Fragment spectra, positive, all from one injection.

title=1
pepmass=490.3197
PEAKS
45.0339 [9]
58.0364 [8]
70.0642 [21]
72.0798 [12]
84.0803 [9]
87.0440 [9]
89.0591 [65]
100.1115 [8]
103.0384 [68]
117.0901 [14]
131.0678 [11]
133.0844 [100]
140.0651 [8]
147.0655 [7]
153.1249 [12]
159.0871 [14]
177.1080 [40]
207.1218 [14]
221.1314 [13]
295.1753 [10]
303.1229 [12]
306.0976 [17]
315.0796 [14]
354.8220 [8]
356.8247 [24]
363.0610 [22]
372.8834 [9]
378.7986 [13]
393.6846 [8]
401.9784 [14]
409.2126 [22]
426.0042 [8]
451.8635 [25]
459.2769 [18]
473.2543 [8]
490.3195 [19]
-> Losses from the precursor: CH5N to 459.2769. Fragments with one fitting formula: 103.0384 C4H7O3+, 100.1115 C6H14N+, 89.0591 C4H9O2+, 87.0440 C4H7O2+, 84.0803 C5H10N+, 45.0339 C2H5O+. Commonly read as 89.0591 (polyethylene glycol unit), though other structures fit.

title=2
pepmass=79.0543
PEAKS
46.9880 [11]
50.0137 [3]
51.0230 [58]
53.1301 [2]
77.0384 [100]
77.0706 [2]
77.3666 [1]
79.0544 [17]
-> Best ion formula, uncertain: C6H7+.

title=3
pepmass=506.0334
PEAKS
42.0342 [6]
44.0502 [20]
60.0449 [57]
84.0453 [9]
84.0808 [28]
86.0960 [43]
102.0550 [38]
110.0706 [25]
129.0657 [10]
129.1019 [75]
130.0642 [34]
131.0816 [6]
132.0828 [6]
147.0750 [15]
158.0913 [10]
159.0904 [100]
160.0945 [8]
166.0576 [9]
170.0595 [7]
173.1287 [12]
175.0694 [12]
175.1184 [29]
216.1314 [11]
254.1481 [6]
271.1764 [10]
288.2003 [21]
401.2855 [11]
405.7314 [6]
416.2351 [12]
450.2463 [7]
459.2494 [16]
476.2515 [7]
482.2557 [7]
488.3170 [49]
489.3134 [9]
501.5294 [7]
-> Fragments with one fitting formula: 131.0816 C5H11N2O2+, 130.0642 C9H8N+, 129.1019 C6H13N2O+, 129.0657 C5H9N2O2+, 110.0706 C5H8N3+, 102.0550 C4H8NO2+, 86.0960 C5H12N+, 84.0808 C5H10N+, 60.0449 C2H6NO+, 42.0342 C2H4N+. Commonly read as 130.0642 (indole methylene), 110.0706 (histidine immonium), 86.0960 (leucine or isoleucine immonium), though other structures fit.

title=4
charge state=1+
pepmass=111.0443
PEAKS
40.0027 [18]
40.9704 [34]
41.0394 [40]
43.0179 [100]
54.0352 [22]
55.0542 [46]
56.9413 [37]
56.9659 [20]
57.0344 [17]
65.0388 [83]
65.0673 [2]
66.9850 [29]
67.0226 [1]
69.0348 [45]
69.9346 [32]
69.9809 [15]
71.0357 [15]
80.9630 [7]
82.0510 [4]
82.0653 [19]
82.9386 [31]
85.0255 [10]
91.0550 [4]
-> Best ion formula, uncertain: C6H7O2+.

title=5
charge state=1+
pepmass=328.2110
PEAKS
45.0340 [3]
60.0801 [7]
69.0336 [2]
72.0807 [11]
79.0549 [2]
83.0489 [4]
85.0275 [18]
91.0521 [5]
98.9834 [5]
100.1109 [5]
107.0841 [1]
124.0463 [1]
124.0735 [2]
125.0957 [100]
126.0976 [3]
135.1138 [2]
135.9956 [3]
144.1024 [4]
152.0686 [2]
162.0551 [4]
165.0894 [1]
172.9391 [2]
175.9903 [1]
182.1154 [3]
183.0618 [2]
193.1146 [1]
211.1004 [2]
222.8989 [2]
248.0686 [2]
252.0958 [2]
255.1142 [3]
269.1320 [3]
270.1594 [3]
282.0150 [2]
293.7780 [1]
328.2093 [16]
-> Best ion formula, uncertain: C17H30NO5+.
Peaks: 328.2093 precursor; 144.1024 C7H14NO2+; 125.0957 C8H13O+; 100.1109 C6H14N+; 85.0275 C4H5O2+; 83.0489 C5H7O+; 72.0807 C4H10N+; 60.0801 C3H10N+

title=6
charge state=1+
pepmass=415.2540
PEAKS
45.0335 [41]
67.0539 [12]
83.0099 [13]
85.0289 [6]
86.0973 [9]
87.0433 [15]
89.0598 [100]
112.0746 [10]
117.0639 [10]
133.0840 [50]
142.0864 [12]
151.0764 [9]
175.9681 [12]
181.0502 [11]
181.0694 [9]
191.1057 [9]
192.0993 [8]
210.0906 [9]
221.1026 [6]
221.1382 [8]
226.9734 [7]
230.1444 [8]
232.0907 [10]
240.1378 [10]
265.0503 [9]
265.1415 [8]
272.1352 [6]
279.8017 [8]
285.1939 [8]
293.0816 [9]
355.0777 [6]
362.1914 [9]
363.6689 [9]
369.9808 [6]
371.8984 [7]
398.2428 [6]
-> [M+H]+ of C18H38O10; a weak lead is Nonaethylene glycol, OCCOCCOCCOCCOCCOCCOCCOCCOCCO or something close to it.
Peaks: 221.1382 C10H21O5+; 191.1057 C12H15O2+; 181.0694 C6H13O6+; 89.0598 C4H9O2+; 87.0433 C4H7O2+; 85.0289 C4H5O2+; 67.0539 C5H7+; 45.0335 C2H5O+
Structure candidates for C18H38O10 [M+H]+, most likely first: Nonaethylene glycol, OCCOCCOCCOCCOCCOCCOCCOCCOCCO 0.43; not listed 0.57

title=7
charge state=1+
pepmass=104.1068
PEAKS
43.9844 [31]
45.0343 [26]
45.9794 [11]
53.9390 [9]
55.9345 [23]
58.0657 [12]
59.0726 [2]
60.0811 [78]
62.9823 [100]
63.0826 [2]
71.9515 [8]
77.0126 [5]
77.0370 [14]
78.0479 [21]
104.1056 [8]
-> Best ion formula, uncertain: C5H14NO+. This spectrum alone may not be enough to confirm it. Much of the strong signal is not assigned to this ion.

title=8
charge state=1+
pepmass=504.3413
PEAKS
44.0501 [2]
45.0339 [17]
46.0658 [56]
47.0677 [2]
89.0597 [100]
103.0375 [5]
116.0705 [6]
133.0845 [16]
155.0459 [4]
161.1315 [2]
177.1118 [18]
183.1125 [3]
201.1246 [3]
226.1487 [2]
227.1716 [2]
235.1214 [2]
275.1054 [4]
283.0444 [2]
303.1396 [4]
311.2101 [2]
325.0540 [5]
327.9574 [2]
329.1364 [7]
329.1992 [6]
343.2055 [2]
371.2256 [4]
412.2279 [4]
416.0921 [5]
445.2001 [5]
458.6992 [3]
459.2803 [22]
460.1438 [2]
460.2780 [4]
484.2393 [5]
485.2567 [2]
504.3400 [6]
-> Fragments with one fitting formula: 116.0705 C5H10NO2+, 89.0597 C4H9O2+, 45.0339 C2H5O+. Commonly read as 89.0597 (polyethylene glycol unit), though other structures fit.

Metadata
Organism: Homo sapiens
MS platform: 6545 Q-TOF LC/MS
Data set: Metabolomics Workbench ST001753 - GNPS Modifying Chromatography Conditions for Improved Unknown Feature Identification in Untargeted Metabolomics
